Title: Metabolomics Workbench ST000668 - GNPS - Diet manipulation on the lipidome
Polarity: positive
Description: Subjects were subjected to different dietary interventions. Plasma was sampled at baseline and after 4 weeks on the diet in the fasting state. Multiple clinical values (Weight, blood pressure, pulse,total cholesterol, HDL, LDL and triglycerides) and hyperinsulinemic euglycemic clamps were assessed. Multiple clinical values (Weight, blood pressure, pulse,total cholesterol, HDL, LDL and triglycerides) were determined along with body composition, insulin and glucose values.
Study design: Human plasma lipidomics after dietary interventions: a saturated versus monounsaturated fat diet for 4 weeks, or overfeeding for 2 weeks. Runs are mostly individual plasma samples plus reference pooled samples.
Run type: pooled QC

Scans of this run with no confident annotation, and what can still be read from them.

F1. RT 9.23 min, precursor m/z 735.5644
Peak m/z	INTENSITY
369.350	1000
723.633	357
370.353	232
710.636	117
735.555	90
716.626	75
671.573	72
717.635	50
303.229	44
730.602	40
A weak lead: CE 22:6;O, C49H76O3, [M+Na]+. (p = 0.67)

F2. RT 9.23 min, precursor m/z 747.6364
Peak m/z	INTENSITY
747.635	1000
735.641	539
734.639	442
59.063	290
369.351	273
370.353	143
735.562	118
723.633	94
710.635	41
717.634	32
Best ion formula, uncertain: C49H83N2O3+. Another ion of the same compound would help confirm this. (p = 0.65).
Peaks: 369.351: C27H45+; 717.634: C48H81N2O2+; 747.635: C49H83N2O3+ (precursor)

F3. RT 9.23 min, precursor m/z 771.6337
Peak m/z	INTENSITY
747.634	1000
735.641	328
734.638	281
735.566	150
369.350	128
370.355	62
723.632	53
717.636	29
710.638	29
Best ion formula, uncertain: C44H88N2O6P+. A better scan would help confirm this.

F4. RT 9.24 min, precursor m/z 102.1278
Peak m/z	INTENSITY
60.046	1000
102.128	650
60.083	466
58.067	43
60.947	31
Best ion formula, uncertain: C6H16N+. Some main peaks are unassigned, so the spectrum may be mixed.

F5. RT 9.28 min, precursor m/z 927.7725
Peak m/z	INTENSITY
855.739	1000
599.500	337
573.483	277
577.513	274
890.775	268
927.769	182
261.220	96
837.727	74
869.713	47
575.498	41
Best ion formula, uncertain: C57H103N2O7+. Another ion of the same compound would help confirm this. (p = 0.84).
Peaks: 261.220: C18H29O+; 927.769: C57H103N2O7+ (precursor)

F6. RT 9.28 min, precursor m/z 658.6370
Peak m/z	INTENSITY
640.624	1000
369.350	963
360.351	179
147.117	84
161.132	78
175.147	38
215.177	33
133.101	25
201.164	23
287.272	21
Losses from the precursor: H2O to 640.624. Fragments with one fitting formula: 161.132 C12H17+, 147.117 C11H15+.

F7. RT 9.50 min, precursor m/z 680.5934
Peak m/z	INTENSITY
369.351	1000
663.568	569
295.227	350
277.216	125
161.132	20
Tentatively CCCc1oc(CCCCCCCCC(=O)OC2CCC3(C)C(=CCC4C3CCC3(C)C(C(C)CCCC(C)C)CCC43)C2)c(C)c1C or a related isomer (C45H74O3, [M+NH4]+). (p = 0.53).
Peaks: 277.216: C18H29O2+; 295.227: C18H31O3+; 369.351: C27H45+; 663.568: C45H75O3+
Ranked candidates for C45H74O3 [M+NH4]+: CCCCCc1oc(CCCCCCC(=O)OC2CCC3(C)C(=CCC4C3CCC3(C)C(C(C)CCCC(C)C)CCC43)C2)c(C)c1C, p=14%; CCCc1oc(CCCCCCCCC(=O)OC2CCC3(C)C(=CCC4C3CCC3(C)C(C(C)CCCC(C)C)CCC43)C2)c(C)c1C, p=10%; other, p=76%

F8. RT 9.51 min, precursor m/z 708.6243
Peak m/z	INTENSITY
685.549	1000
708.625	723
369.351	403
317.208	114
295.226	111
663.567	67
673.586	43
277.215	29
C47H82NO3+; most likely C47H78O3 as [M+NH4]+. No structure assigned.

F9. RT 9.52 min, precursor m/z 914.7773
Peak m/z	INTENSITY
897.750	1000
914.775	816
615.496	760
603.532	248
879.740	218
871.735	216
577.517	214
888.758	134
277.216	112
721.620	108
Best ion formula, uncertain: C57H104NO7+.
Peaks: 277.216: C18H29O2+; 577.517: C37H69O4+; 603.532: C39H71O4+; 615.496: C39H67O5+; 871.735: C55H99O7+; 879.740: C57H99O6+; 888.758: C55H102NO7+; 897.750: C57H101O7+; 914.775: C57H104NO7+ (precursor)

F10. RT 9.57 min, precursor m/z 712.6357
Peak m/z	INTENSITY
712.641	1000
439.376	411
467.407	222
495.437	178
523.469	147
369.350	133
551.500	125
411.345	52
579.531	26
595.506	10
Best ion formula, uncertain: C43H86NO6+.
Peaks: 369.350: C27H45+; 411.345: C25H47O4+; 439.376: C27H51O4+; 467.407: C29H55O4+; 495.437: C31H59O4+; 523.469: C33H63O4+; 551.500: C35H67O4+; 579.531: C37H71O4+; 712.641: C43H86NO6+ (precursor)

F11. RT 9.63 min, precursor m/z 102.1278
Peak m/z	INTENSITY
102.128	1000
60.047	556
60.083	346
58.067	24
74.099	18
Best ion formula, uncertain: C6H16N+.

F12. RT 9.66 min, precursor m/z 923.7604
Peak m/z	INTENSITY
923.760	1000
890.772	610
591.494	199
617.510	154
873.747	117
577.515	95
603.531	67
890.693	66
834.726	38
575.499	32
Best ion formula, uncertain: C57H104NaO7+. Another ion of the same compound would help confirm this.

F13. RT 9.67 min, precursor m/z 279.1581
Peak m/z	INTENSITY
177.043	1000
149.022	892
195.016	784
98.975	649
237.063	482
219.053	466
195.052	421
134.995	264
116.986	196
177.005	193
Ion formula C16H23O4+; adduct and structure open. Some main peaks are unassigned, so the spectrum may be mixed.

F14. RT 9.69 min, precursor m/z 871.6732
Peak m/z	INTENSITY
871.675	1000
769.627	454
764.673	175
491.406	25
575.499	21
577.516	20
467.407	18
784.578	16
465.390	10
Best ion formula, uncertain: C55H92NaO6+.

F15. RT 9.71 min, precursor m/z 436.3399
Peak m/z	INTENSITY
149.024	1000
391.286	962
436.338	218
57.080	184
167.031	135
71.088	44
Best ion formula, uncertain: C26H46NO4+. Class: Benzene and substituted derivatives. (p = 0.90).
Peaks: 149.024: C8H5O3+; 391.286: C24H39O4+; 436.338: C26H46NO4+ (precursor)
Ranked candidates for C26H42O4 [M+NH4]+: Dinonyl phthalate, CCCCCCCCCOC(=O)c1ccccc1C(=O)OCCCCCCCCC, p=25%; Octyl decyl phthalate, CCCCCCCCCCOC(=O)c1ccccc1C(=O)OCCCCCCCC, p=8%; 2-octadecoxycarbonylbenzoic acid, CCCCCCCCCCCCCCCCCCOC(=O)c1ccccc1C(=O)O, p=7%; 2-(2-methylheptadecan-4-yloxycarbonyl)benzoic acid, CCCCCCCCCCCCCC(CC(C)C)OC(=O)c1ccccc1C(=O)O, p=4%; other, p=56%

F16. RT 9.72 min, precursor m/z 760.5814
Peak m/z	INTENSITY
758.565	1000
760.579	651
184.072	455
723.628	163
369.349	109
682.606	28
Ion formula C42H83NO8P+; adduct and structure open.

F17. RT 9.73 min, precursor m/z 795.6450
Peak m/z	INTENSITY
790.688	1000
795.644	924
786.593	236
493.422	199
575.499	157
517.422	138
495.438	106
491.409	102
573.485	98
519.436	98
Best ion formula, uncertain: C49H88NaO6+.

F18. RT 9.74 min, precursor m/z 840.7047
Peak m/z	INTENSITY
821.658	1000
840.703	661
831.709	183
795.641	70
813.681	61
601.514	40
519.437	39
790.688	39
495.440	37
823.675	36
Ion formula C53H94NO6+; adduct and structure open. Some main peaks are unassigned, so the spectrum may be mixed.

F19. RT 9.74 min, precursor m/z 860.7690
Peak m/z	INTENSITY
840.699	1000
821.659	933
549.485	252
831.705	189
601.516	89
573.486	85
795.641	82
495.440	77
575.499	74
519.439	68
Best ion formula, uncertain: C54H102NO6+. A better scan would help confirm this. Some main peaks are unassigned, so the spectrum may be mixed.

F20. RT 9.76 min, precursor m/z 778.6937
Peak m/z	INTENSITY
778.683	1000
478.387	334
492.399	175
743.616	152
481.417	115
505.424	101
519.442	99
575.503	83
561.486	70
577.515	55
Best ion formula, uncertain: C48H92NO6+. (p = 0.77).
Peaks: 478.387: C29H52NO4+; 505.424: C32H57O4+; 519.442: C33H59O4+; 561.486: C36H65O4+; 575.503: C37H67O4+; 577.515: C37H69O4+; 778.683: C48H92NO6+ (precursor)

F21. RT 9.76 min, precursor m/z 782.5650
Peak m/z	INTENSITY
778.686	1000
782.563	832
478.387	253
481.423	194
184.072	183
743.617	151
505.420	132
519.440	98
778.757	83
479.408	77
Ion formula C42H82NNaO8P+; adduct and structure open. Another ion of the same compound would help confirm this.

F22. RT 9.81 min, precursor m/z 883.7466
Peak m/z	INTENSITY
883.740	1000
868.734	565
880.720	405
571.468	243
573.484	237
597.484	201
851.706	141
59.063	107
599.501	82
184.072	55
Ion formula C55H99N2O6+; adduct and structure open. Another ion of the same compound would help confirm this.

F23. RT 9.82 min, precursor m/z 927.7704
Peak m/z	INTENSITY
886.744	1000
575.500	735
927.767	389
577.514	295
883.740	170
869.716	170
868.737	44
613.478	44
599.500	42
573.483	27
Best ion formula, uncertain: C57H103N2O7+. Another ion of the same compound would help confirm this. (p = 0.87).
Peaks: 868.737: C55H98NO6+; 869.716: C55H97O7+; 883.740: C56H99O7+; 886.744: C55H100NO7+; 927.767: C57H103N2O7+ (precursor)

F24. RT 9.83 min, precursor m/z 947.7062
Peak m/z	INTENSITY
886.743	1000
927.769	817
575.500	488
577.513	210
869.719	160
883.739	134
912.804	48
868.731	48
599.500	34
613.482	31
Best ion formula, uncertain: C61H96NaO6+. Another ion of the same compound would help confirm this.

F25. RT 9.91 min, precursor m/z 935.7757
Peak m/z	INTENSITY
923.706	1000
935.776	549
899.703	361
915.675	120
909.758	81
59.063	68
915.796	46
Best ion formula, uncertain: C59H103N2O6+. Another ion of the same compound would help confirm this. Some main peaks are unassigned, so the spectrum may be mixed.

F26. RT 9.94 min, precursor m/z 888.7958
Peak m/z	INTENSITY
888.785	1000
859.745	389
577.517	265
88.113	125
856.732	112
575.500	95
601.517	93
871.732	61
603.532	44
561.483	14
Ion formula C56H106NO6+; adduct and structure open. Class: Glycerolipids. (p = 0.95).
Peaks: 575.500: C37H67O4+; 577.517: C37H69O4+; 601.517: C39H69O4+; 603.532: C39H71O4+

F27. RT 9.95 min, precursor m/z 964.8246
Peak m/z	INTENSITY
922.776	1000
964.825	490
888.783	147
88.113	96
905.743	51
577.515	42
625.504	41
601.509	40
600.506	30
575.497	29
Best ion formula, uncertain: C62H110NO6+. A better scan would help confirm this. Some main peaks are unassigned, so the spectrum may be mixed.

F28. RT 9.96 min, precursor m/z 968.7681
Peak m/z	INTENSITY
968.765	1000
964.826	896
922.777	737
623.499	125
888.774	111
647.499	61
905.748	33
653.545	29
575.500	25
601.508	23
Best ion formula, uncertain: C63H102NO6+.

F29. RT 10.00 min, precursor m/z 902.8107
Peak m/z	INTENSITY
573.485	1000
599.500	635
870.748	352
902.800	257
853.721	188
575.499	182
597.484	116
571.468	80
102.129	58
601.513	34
Best ion formula, uncertain: C57H108NO6+.

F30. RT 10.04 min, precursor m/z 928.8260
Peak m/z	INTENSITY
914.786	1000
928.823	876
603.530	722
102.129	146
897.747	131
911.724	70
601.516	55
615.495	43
Ion formula C59H110NO6+; adduct and structure open.

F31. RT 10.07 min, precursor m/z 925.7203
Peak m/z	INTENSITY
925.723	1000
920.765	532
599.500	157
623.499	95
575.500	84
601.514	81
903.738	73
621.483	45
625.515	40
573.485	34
Ion formula C59H98NaO6+; adduct and structure open.

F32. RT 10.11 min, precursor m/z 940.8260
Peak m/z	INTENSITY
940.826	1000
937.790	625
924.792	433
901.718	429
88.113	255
Best ion formula, uncertain: C60H110NO6+. A better scan would help confirm this. Some main peaks are unassigned, so the spectrum may be mixed.

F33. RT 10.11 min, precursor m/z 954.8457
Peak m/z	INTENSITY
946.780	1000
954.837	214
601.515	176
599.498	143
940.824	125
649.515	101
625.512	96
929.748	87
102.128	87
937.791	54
Ion formula C61H112NO6+; adduct and structure open. A better scan would help confirm this. Some main peaks are unassigned, so the spectrum may be mixed.

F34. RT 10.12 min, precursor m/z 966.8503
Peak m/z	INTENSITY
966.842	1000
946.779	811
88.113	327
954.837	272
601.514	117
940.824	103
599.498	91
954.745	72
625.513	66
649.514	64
Best ion formula, uncertain: C62H112NO6+. A better scan would help confirm this.
